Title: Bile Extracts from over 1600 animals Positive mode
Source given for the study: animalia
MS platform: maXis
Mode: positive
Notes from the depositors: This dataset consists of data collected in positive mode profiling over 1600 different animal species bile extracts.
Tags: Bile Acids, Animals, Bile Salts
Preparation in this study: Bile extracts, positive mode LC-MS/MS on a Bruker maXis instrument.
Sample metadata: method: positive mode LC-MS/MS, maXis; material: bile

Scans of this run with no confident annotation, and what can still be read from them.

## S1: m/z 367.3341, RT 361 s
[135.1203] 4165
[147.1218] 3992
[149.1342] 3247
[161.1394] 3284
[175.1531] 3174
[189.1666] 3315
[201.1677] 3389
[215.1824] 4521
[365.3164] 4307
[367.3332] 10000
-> Best ion formula, uncertain: C27H43+. Some main peaks are unassigned, so the spectrum may be mixed.

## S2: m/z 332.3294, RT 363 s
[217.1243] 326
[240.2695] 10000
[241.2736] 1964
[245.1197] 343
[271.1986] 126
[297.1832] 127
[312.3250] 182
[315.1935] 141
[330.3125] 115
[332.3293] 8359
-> Tentatively Benzyl-dimethyl-tetradecylammonium, CCCCCCCCCCCCCC[N+](C)(C)Cc1ccccc1 or a related isomer (C23H42N, [M]+). Class: Benzene and substituted derivatives. This scan alone may not settle the call.
Chance of each structure for C23H42N [M]+: Benzyl-dimethyl-tetradecylammonium, CCCCCCCCCCCCCC[N+](C)(C)Cc1ccccc1 (0.54) | other (0.46)
Assigned peaks: 240.2695 C16H34N+ | 332.3293 C23H42N+ precursor

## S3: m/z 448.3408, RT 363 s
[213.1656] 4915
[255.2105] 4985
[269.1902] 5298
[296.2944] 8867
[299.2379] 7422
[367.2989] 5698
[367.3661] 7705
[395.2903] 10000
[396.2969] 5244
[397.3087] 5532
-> Best ion formula, uncertain: C27H46NO4+. Some main peaks are unassigned, so the spectrum may be mixed.

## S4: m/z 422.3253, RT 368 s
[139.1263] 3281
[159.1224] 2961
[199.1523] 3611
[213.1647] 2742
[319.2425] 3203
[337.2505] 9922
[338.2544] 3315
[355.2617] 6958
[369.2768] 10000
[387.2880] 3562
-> [M+NH4]+ of C25H40O4; probably methyl (3alpha)-3-hydroxy-12-oxocholan-24-oate, COC(=O)CCC(C)C1CCC2C3CCC4CC(O)CCC4(C)C3CC(=O)C12C or a near isomer. Class: Steroids and steroid derivatives. This scan alone may not settle the call.
Chance of each structure for C25H40O4 [M+NH4]+: methyl (3alpha)-3-hydroxy-12-oxocholan-24-oate, COC(=O)CCC(C)C1CCC2C3CCC4CC(O)CCC4(C)C3CC(=O)C12C (0.24) | COC1CCC2(C)C(CCC3C2CC(=O)C2(C)C(C(C)CCC(=O)O)CCC32)C1 (0.14) | COC(=O)CCC(C)C1CCC2C3CCC4CCCCC4(C)C3C(O)C(=O)C12C (0.03) | other (0.59)
Assigned peaks: 213.1647 C16H21+ | 319.2425 C24H31+ | 337.2505 C24H33O+ | 355.2617 C24H35O2+ | 369.2768 C25H37O2+ | 387.2880 C25H39O3+

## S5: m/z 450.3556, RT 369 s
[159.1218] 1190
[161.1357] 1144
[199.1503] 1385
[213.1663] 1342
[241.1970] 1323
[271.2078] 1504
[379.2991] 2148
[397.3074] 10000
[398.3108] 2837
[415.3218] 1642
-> Ion formula C27H48NO4+; adduct and structure open. This scan alone may not settle the call.
Chance of each structure for C27H44O4 [M+NH4]+: Calcitetrol, C=C1C(=CC=C2CCCC3(C)C2CCC3C(C)CCC(O)C(C)(C)O)CC(O)CC1O (0.18) | 1alpha,23S,25-trihydroxycholecalciferol, C=C1C(=CC=C2CCCC3(C)C2CCC3C(C)CC(O)CC(C)(C)O)CC(O)CC1O (0.04) | other (0.78)
Assigned peaks: 241.1970 C18H25+ | 379.2991 C27H39O+ | 397.3074 C27H41O2+ | 415.3218 C27H43O3+

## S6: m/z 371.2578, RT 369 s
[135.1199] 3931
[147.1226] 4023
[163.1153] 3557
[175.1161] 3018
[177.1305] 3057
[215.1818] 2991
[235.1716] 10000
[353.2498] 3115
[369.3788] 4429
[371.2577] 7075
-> Best ion formula, uncertain: C24H35O3+. This scan alone may not settle the call. Some main peaks are unassigned, so the spectrum may be mixed.

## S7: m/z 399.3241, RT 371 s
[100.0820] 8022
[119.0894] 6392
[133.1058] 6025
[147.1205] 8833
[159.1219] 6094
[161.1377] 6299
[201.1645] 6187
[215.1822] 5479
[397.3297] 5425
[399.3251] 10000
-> Best ion formula, uncertain: C27H43O2+. Some main peaks are unassigned, so the spectrum may be mixed.

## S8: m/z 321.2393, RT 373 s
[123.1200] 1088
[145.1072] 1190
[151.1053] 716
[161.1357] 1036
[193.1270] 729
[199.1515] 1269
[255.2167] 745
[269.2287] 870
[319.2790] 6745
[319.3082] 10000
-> Best ion formula, uncertain: C20H33O3+. This scan alone may not settle the call.

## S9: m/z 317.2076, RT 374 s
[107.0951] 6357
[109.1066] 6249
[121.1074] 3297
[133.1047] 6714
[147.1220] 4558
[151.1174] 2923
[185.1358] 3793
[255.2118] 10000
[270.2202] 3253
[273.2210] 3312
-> Best ion formula, uncertain: C18H30NaO3+. This ion alone may not settle the call. Some main peaks are unassigned, so the spectrum may be mixed.

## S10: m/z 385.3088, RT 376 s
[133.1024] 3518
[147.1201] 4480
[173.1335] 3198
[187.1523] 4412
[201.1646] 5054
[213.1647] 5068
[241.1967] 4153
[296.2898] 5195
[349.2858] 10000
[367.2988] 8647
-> Ion formula C26H41O2+; adduct and structure open. Some main peaks are unassigned, so the spectrum may be mixed.

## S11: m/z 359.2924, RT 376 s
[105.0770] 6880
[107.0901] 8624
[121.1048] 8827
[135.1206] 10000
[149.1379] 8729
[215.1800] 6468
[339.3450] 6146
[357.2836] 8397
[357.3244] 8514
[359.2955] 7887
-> Ion formula C24H39O2+; adduct and structure open. Some main peaks are unassigned, so the spectrum may be mixed.

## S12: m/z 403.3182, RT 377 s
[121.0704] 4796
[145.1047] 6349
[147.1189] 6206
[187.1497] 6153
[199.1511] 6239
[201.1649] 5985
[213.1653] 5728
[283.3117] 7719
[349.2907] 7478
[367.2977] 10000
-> Ion formula C26H43O3+; adduct and structure open. Some main peaks are unassigned, so the spectrum may be mixed.

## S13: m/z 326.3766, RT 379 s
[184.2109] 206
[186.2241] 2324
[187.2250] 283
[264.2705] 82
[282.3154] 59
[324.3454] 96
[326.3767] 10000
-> Ion formula C22H48N+; adduct and structure open. This scan alone may not settle the call.

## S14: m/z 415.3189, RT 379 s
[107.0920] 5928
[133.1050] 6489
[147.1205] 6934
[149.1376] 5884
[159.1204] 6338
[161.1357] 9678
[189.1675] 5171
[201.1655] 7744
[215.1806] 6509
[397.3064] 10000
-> Likely formula C27H42O3 ([M+H]+, ion C27H43O3+). Some main peaks are unassigned, so the spectrum may be mixed.

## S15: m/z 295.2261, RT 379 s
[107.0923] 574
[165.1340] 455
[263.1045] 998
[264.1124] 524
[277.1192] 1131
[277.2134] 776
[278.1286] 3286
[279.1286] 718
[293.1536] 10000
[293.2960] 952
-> Best ion formula, uncertain: C18H31O3+. Some main peaks are unassigned, so the spectrum may be mixed.

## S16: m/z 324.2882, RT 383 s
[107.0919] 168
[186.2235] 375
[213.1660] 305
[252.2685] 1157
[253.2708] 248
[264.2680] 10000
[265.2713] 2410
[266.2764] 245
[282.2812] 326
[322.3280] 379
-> Best ion formula, uncertain: C20H38NO2+. This scan alone may not settle the call.
Assigned peaks: 252.2685 C17H34N+ | 264.2680 C18H34N+

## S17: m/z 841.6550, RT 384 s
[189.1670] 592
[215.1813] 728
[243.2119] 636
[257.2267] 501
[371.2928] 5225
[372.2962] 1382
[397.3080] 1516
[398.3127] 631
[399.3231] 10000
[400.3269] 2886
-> Best ion formula, uncertain: C52H89O8+.
Assigned peaks: 243.2119 C18H27+ | 257.2267 C19H29+ | 371.2928 C25H39O2+ | 397.3080 C27H41O2+ | 399.3231 C27H43O2+

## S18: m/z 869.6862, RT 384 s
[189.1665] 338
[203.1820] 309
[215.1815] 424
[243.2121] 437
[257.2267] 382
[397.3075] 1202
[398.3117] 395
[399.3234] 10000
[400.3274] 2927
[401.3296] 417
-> Best ion formula, uncertain: C54H93O8+.
Chance of each structure for C27H46O4 [2M+H]+: 3beta,7beta-Dihydroxy-5beta-cholestan-26-oic acid, CC(CCCC(C)C1CCC2C3C(O)CC4CC(O)CCC4(C)C3CCC12C)C(=O)O (0.30) | other (0.70)
Assigned peaks: 243.2121 C18H27+ | 397.3075 C27H41O2+ | 399.3234 C27H43O2+

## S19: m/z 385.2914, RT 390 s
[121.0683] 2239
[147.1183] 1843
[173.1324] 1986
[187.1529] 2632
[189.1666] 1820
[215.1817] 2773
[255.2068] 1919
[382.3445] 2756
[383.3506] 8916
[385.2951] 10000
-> Low-mass fragments fit 173.1324 C13H17+. No confident formula. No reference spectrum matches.

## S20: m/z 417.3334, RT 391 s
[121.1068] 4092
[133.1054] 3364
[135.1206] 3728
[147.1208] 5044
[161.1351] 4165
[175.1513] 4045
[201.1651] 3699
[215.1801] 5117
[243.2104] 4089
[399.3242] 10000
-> Ion formula C27H45O3+; adduct and structure open. This scan alone may not settle the call. Some main peaks are unassigned, so the spectrum may be mixed.

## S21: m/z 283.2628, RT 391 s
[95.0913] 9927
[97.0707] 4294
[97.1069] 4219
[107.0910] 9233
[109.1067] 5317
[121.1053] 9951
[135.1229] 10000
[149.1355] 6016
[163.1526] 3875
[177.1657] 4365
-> Ion formula C18H35O2+; adduct and structure open. This scan alone may not settle the call. Some main peaks are unassigned, so the spectrum may be mixed.

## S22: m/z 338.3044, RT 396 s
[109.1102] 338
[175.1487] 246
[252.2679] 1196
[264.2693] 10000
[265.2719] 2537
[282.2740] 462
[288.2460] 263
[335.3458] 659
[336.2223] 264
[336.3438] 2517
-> Best ion formula, uncertain: C21H40NO2+. Class: Sphingolipids.
Assigned peaks: 252.2679 C17H34N+ | 264.2693 C18H34N+

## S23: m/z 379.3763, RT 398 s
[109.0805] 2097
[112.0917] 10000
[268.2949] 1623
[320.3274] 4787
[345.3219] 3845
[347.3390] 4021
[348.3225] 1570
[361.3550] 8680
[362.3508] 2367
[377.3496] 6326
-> Mass differences fit NH3 to 362.3508. No confident formula. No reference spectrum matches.

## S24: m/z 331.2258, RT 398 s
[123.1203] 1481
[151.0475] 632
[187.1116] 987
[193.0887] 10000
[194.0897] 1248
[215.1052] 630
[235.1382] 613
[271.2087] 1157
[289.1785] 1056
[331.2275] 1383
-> Best ion formula, uncertain: C21H31O3+. Some main peaks are unassigned, so the spectrum may be mixed.

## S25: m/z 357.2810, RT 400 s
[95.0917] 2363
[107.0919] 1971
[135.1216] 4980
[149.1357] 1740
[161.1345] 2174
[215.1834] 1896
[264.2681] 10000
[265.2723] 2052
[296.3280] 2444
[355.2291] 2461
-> No confident formula. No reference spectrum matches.

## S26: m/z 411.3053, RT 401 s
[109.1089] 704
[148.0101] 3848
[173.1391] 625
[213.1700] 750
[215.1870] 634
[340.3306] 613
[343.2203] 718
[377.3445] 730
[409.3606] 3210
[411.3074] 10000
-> Low-mass fragments fit 173.1391 C7H17N4O+. No confident formula. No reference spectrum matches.

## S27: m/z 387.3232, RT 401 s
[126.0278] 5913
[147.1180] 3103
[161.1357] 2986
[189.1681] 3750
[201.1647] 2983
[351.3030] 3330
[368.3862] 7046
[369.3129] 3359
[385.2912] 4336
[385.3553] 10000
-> Best ion formula, uncertain: C26H43O2+. Some main peaks are unassigned, so the spectrum may be mixed.

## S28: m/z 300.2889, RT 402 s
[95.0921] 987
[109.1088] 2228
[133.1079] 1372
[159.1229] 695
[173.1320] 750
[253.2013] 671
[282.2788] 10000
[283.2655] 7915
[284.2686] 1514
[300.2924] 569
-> Likely formula C18H37NO2 ([M+H]+, ion C18H38NO2+).
Assigned peaks: 282.2788 C18H36NO+ | 283.2655 C18H35O2+ | 300.2924 C18H38NO2+ precursor

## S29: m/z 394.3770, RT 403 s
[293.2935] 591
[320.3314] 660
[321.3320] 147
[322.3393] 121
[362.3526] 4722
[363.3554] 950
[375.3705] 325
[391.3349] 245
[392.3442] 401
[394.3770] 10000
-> Mass differences fit CH4O to 362.3526. Formula candidates: C24H48N3O+ 0.15. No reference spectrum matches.

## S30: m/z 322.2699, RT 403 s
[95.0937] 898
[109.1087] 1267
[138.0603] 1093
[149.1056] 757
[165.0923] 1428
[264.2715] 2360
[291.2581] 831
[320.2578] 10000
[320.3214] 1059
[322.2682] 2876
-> Ion formula C18H37NNaO2+; adduct and structure open. This ion alone may not settle the call.
